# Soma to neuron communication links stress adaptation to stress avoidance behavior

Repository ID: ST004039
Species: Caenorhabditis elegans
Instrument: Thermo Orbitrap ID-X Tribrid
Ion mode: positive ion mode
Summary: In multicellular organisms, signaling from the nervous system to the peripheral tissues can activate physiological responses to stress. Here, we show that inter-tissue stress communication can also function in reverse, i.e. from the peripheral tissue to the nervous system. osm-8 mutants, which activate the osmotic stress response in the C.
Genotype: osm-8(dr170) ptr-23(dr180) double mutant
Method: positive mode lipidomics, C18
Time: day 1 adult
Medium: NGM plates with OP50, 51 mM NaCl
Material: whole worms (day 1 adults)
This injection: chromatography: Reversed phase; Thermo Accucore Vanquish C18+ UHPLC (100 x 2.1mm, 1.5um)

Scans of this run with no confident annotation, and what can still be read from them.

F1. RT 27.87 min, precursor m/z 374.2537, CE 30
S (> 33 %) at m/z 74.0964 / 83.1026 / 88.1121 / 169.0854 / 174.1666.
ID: Tentative composition C19H36NO6+. This scan alone may not settle the call. Estimated probability 0.88. The spectrum may be mixed.
Peaks: 74.0964 C4H12N+; 88.1121 C5H14N+; 169.0854 C9H13O3+

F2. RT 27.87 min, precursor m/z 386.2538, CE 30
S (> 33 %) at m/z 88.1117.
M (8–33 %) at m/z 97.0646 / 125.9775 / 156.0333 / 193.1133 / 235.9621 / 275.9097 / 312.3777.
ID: Tentative composition C20H36NO6+. This scan alone may not settle the call. Some main peaks are unassigned, so the spectrum may be mixed. The spectrum may be mixed.

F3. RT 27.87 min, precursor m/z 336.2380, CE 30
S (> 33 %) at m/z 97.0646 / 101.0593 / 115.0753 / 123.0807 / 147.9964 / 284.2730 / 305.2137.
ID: Tentative composition C16H34NO6+. Estimated probability 0.88. The spectrum may be mixed.
Peaks: 97.0646 C6H9O+; 101.0593 C5H9O2+; 115.0753 C6H11O2+; 123.0807 C8H11O+

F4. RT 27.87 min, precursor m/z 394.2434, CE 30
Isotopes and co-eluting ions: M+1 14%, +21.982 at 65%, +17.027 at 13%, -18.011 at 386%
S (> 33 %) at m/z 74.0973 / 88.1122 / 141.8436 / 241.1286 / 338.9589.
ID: Tentative composition C18H36NO8+. This scan alone may not settle the call. Estimated probability 0.83.
Peaks: 74.0973 C4H12N+; 88.1122 C5H14N+; 241.1286 C9H21O7+

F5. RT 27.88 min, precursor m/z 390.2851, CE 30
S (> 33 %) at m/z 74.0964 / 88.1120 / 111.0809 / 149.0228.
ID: Tentative composition C20H40NO6+. This scan alone may not settle the call. Estimated probability 0.87. The spectrum may be mixed.
Peaks: 74.0964 C4H12N+; 88.1120 C5H14N+; 111.0809 C7H11O+; 149.0228 C8H5O3+

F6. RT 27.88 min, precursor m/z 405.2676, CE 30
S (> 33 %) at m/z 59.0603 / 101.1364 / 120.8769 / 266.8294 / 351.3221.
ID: Tentative composition C20H38NO7+. The selected precursor is its M+1 isotope peak. The spectrum may be mixed.

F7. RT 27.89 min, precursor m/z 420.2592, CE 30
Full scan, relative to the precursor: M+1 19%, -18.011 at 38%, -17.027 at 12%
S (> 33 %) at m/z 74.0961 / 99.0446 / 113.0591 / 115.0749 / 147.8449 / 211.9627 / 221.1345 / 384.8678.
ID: Tentative composition C20H38NO8+. This scan alone may not settle the call. Estimated probability 0.87.
Peaks: 99.0446 C5H7O2+; 113.0591 C6H9O2+; 115.0749 C6H11O2+

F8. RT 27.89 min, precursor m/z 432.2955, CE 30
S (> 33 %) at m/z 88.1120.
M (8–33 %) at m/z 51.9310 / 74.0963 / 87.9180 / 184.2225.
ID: Tentative composition C22H42NO7+. This scan alone may not settle the call. Estimated probability 0.90. The spectrum may be mixed.
Peaks: 74.0963 C4H12N+; 88.1120 C5H14N+

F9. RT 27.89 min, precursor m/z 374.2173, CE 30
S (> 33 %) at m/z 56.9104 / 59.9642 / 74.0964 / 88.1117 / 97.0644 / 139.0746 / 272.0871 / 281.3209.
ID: Tentative composition C18H32NO7+. This scan alone may not settle the call. Estimated probability 0.87. The spectrum may be mixed.
Peaks: 74.0964 C4H12N+; 88.1117 C5H14N+; 97.0644 C6H9O+; 139.0746 C8H11O2+

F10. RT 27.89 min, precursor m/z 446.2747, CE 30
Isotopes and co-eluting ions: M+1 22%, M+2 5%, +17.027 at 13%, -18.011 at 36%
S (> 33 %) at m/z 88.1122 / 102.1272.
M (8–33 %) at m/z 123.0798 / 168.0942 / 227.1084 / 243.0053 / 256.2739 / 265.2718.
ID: Tentative composition C22H40NO8+. This ion alone may not settle the call. Estimated probability 0.73.
Peaks: 88.1122 C5H14N+; 102.1272 C6H16N+; 123.0798 C8H11O+

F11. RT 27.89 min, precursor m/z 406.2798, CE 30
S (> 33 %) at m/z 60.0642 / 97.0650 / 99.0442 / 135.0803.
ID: Tentative composition C20H40NO7+. This scan alone may not settle the call. Estimated probability 0.71. The spectrum may be mixed.
Peaks: 97.0650 C6H9O+; 99.0442 C5H7O2+; 135.0803 C9H11O+

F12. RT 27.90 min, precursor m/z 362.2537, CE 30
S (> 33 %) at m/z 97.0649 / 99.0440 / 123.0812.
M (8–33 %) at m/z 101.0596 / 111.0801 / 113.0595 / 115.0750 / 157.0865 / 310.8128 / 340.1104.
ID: Tentative composition C18H36NO6+. Estimated probability 0.80. The spectrum may be mixed.
Peaks: 97.0649 C6H9O+; 99.0440 C5H7O2+; 101.0596 C5H9O2+; 111.0801 C7H11O+; 113.0595 C6H9O2+; 115.0750 C6H11O2+; 123.0812 C8H11O+; 157.0865 C8H13O3+

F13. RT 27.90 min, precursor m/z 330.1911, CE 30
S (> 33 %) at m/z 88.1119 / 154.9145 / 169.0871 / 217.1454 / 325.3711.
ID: The ion is C16H28NO6+. This scan alone may not settle the call. The spectrum may be mixed.

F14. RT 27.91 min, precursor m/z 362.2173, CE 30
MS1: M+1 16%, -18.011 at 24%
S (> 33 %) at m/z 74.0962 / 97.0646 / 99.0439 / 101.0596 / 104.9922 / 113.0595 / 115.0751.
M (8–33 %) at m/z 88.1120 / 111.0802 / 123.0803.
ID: Tentative composition C17H32NO7+. Estimated probability 0.54.
Possible structures for C17H28O7 [M+NH4]+ (probability): Monic acid A, CC(=CC(=O)O)CC1OCC(CC2OC2C(C)C(C)O)C(O)C1O, p=15%; something else, p=85%
Peaks: 74.0962 C4H12N+; 88.1120 C5H14N+; 97.0646 C6H9O+; 99.0439 C5H7O2+; 101.0596 C5H9O2+; 111.0802 C7H11O+; 113.0595 C6H9O2+; 115.0751 C6H11O2+; 123.0803 C8H11O+

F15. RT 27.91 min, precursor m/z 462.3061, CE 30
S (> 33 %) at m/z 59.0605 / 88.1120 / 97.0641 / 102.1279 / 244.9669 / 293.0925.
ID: Tentative composition C23H44NO8+. This ion alone may not settle the call. Estimated probability 0.59. The spectrum may be mixed.
Peaks: 88.1120 C5H14N+; 97.0641 C6H9O+; 102.1279 C6H16N+
